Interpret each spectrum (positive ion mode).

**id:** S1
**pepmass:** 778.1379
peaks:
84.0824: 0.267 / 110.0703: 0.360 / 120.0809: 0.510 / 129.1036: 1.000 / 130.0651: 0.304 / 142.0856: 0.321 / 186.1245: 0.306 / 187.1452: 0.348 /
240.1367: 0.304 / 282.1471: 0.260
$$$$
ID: Small ions: 84.0824 C5H10N+. RT = 4.5 min

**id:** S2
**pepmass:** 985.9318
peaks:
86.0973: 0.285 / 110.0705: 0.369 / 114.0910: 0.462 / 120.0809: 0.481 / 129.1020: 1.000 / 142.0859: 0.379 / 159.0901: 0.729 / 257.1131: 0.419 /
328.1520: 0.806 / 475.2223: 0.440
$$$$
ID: Small ions: 86.0973 C5H12N+. RT = 4.6 min

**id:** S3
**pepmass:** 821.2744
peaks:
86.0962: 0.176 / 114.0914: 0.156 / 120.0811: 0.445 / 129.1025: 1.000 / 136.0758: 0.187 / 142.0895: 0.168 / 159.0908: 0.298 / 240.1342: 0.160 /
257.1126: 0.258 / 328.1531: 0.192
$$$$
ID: Small ions: 86.0962 C5H12N+. RT = 4.6 min

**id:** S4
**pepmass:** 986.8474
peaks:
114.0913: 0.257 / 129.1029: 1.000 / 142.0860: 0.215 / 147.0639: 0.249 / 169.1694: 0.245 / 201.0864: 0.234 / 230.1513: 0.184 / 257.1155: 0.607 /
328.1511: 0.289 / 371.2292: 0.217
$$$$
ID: Small ions: 169.1694 C10H21N2+. RT = 4.6 min

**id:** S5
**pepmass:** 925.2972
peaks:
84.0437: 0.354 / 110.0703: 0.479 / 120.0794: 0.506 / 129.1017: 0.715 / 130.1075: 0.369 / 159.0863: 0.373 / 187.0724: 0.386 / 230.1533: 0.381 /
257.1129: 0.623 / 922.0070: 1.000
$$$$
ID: Unknown. RT = 4.7 min

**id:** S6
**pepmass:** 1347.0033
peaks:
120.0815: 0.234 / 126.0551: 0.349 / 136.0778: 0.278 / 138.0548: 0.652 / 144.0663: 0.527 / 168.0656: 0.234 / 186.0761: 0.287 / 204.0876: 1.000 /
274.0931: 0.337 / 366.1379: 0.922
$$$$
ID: Small ions: 120.0815 C8H10N+. RT = 4.9 min

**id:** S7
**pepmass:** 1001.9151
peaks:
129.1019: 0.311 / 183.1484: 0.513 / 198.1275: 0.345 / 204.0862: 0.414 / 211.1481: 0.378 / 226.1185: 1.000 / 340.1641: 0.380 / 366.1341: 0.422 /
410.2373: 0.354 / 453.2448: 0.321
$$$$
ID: No annotation. RT = 5.0 min

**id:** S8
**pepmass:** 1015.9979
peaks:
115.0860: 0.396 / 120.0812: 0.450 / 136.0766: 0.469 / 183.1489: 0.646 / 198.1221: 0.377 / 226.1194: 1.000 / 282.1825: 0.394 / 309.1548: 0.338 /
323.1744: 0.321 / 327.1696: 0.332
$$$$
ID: Small ions: 120.0812 C8H10N+, 115.0860 C5H11N2O+. RT = 5.0 min

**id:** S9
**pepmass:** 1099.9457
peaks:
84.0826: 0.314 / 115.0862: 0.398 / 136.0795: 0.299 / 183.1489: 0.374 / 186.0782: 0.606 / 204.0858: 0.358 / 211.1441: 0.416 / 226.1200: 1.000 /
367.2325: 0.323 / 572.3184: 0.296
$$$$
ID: Small ions: 115.0862 C5H11N2O+, 84.0826 C5H10N+. RT = 5.1 min

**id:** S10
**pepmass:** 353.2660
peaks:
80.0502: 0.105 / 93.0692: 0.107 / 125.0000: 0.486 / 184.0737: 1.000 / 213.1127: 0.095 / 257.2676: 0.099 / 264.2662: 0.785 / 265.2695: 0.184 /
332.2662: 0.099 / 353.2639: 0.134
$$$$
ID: Small ions: 80.0502 C5H6N+. RT = 8.7 min

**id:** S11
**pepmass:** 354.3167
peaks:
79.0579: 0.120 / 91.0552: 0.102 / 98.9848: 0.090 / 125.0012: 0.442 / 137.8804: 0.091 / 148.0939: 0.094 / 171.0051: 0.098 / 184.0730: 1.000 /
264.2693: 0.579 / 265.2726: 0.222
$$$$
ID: Small ions: 91.0552 C7H7+. RT = 8.7 min

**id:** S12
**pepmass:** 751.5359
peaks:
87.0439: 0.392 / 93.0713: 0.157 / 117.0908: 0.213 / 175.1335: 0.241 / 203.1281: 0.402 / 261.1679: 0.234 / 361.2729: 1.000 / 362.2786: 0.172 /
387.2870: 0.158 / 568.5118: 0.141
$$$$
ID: Small ions: 93.0713 C7H9+, 87.0439 C4H7O2+. RT = 9.6 min

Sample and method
MS platform: maXis
Run type: blank
Method: RPLC positive mode, maXis impact HD
Project: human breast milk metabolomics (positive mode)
Keywords: breast milk, prenatal, drugs
Accession: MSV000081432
